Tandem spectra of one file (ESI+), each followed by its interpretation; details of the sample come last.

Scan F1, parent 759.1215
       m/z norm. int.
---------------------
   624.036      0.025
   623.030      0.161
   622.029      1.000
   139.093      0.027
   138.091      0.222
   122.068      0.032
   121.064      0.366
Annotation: By mass alone: 138.091 C8H12NO+, 121.064 C8H9O+. Formula: undetermined. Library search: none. It comes off at 19 s.

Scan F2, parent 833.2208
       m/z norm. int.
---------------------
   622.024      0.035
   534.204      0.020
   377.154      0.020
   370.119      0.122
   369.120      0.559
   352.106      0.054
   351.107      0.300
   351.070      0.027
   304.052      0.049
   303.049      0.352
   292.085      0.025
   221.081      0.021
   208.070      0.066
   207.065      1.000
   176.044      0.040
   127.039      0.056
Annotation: [M+H]+ of C38H40O21; a weak lead is Quercetin 3-(6'''-sinapylglucosyl)(1->2)-galactoside, COc1cc(C=CC(=O)OCC2OC(OC3C(Oc4c(-c5ccc(O)c(O)c5)oc5cc(O)cc(O)c5c4=O)OC(CO)C(O)C3O)C(O)C(O)C2O)cc(OC)c1O or something close to it. Likely class: Flavonoids. (p = 0.52). It comes off at 192 s.
Candidates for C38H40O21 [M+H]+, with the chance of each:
  Quercetin 3-(6'''-sinapylglucosyl)(1->2)-galactoside, COc1cc(C=CC(=O)OCC2OC(OC3C(Oc4c(-c5ccc(O)c(O)c5)oc5cc(O)cc(O)c5c4=O)OC(CO)C(O)C3O)C(O)C(O)C2O)cc(OC)c1O (0.22)
  COc1cc(C=CC(=O)OC2C(OC3C(Oc4c(-c5ccc(O)c(O)c5)oc5cc(O)cc(O)c5c4=O)OC(CO)C(O)C3O)OC(CO)C(O)C2O)cc(OC)c1O (in silico) (0.04)
  COc1cc(C=CC(=O)OCC2OC(Oc3c(-c4ccc(O)c(O)c4)oc4cc(O)cc(O)c4c3=O)C(OC3OC(CO)C(O)C(O)C3O)C(O)C2O)cc(OC)c1O (in silico) (0.04)
  none of these (0.70)
Annotated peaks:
  127.039 C6H7O3+
  207.065 C11H11O4+
  303.049 C15H11O7+
  351.107 C17H19O8+
  370.119 C24H18O4+•

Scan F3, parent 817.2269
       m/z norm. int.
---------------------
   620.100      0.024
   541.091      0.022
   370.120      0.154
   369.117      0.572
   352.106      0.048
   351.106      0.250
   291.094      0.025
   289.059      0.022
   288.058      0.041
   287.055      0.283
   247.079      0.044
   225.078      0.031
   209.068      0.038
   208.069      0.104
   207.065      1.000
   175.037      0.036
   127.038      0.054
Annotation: [M+H]+ of C38H40O20; a weak lead is COc1cc(C=CC(=O)OC2C(OC3C(CO)OC(Oc4c(-c5ccc(O)cc5)oc5cc(O)cc(O)c5c4=O)C(O)C3O)OC(CO)C(O)C2O)cc(OC)c1O or something close to it. Likely class: Flavonoids. (p = 0.53). It comes off at 202 s.
Candidates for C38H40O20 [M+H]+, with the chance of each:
  COc1cc(C=CC(=O)OC2C(OC3C(Oc4c(-c5ccc(O)cc5)oc5cc(O)cc(O)c5c4=O)OC(CO)C(O)C3O)OC(CO)C(O)C2O)cc(OC)c1O (0.24)
  COc1cc(C=CC(=O)OCC2OC(Oc3c(-c4ccc(O)cc4)oc4cc(OC5OC(CO)C(O)C(O)C5O)cc(O)c4c3=O)C(O)C(O)C2O)cc(OC)c1O (0.11)
  COc1cc(C=CC(=O)OC2C(Oc3c(-c4ccc(OC5OC(CO)C(O)C(O)C5O)cc4)oc4cc(O)cc(O)c4c3=O)OC(CO)C(O)C2O)cc(OC)c1O (0.06)
  COc1cc(C=CC(=O)OC2C(OC3C(CO)OC(Oc4c(-c5ccc(O)cc5)oc5cc(O)cc(O)c5c4=O)C(O)C3O)OC(CO)C(O)C2O)cc(OC)c1O (0.05)
  none of these (0.54)
Annotated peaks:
  127.038 C6H7O3+
  207.065 C11H11O4+
  247.079 C10H15O7+
  287.055 C15H11O6+
  351.106 C17H19O8+
  369.117 C17H21O9+

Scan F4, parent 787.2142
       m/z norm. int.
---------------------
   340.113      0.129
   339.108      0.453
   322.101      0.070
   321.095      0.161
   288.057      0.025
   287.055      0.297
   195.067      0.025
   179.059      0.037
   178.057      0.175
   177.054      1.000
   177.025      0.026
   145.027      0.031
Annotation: [M+H]+ of C37H38O19; a weak lead is COc1cc(C=CC(=O)OCC2OC(Oc3c(-c4ccc(O)cc4)oc4cc(OC5OC(CO)C(O)C(O)C5O)cc(O)c4c3=O)C(O)C(O)C2O)ccc1O or something close to it. Likely class: Flavonoids. (p = 0.52). It comes off at 207 s.
Candidates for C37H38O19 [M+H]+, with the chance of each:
  COc1cc(C=CC(=O)OCC2OC(OC3C(Oc4c(-c5ccc(O)cc5)oc5cc(O)cc(O)c5c4=O)OC(CO)C(O)C3O)C(O)C(O)C2O)ccc1O (0.09)
  COc1cc(C=CC(=O)OCC2OC(Oc3c(-c4ccc(O)cc4)oc4cc(OC5OC(CO)C(O)C(O)C5O)cc(O)c4c3=O)C(O)C(O)C2O)ccc1O (0.05)
  COc1cc(C=CC(=O)OC2C(Oc3cc(O)c4c(=O)c(OC5OC(CO)C(O)C(O)C5O)c(-c5ccc(O)cc5)oc4c3)OC(CO)C(O)C2O)ccc1O (0.05)
  Allivictoside F, COc1cc(C=CC(=O)OC2C(Oc3c(-c4ccc(O)cc4)oc4cc(OC5OC(CO)C(O)C(O)C5O)cc(O)c4c3=O)OC(CO)C(O)C2O)ccc1O (0.04)
  none of these (0.77)
Annotated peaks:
  177.054 C10H9O3+
  287.055 C15H11O6+
  321.095 C16H17O7+

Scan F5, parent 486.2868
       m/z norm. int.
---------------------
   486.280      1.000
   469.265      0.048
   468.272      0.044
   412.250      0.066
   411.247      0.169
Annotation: C26H41NNaO6+; most likely C26H41NO6 as [M+Na]+. No structure assigned. It comes off at 282 s.

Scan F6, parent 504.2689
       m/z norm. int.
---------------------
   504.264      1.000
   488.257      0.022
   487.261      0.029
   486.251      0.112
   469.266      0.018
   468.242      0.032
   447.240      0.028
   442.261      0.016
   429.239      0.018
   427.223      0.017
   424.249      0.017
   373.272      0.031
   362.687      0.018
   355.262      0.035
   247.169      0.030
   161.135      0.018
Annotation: Losses from the precursor: H2O to 486.251, 2 H2O to 468.242. Formula: undetermined. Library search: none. It comes off at 288 s.

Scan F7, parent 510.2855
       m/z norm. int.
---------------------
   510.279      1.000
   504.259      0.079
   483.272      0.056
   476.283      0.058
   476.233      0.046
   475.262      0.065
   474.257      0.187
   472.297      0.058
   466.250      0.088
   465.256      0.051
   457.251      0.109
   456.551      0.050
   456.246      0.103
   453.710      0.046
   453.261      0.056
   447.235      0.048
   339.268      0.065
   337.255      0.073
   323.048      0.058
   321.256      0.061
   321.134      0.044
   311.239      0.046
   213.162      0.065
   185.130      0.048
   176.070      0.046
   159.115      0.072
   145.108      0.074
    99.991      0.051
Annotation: Losses from the precursor: 2 H2O to 474.257, 3 H2O to 456.246. By mass alone: 145.108 C5H13N4O+. Formula: undetermined. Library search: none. It comes off at 288 s.

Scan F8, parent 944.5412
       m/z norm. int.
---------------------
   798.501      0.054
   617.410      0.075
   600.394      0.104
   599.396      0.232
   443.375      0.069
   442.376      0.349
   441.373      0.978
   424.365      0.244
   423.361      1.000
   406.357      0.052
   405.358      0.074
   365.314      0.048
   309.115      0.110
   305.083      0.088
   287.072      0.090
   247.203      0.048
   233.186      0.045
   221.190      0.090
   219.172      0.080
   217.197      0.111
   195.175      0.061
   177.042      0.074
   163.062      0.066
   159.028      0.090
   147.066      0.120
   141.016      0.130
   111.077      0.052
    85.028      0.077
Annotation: By mass alone: 147.066 C7H7N4+, 85.028 C4H5O2+. Formula: undetermined. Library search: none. It comes off at 317 s.

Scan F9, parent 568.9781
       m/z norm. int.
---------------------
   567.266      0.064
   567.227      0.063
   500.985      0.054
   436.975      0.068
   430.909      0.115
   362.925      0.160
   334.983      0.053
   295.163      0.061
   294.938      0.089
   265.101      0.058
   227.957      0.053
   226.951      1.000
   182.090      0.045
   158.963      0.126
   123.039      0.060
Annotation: Likely inorganic or metal-containing ion. (p = 0.65). It comes off at 704 s.

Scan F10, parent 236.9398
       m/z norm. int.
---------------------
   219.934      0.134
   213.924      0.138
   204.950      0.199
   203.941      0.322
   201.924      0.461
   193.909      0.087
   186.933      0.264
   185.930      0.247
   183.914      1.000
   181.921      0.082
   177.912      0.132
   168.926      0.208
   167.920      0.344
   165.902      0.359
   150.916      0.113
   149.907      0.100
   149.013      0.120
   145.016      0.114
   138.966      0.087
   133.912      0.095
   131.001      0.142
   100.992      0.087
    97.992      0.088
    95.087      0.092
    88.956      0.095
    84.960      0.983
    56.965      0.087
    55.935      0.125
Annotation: Likely inorganic or metal-containing ion. (p = 0.65). It comes off at 752 s.

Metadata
Organism or sample type: Homo sapiens
Acquired on: maXis
Preparation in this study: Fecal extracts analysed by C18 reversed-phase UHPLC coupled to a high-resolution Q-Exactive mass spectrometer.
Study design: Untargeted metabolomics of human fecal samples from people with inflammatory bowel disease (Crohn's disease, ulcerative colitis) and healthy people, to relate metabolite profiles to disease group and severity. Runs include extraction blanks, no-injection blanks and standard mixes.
Clinical group: Crohn's disease
Material: feces
Project: IBD Severity Part 2 Human Samples
Accession: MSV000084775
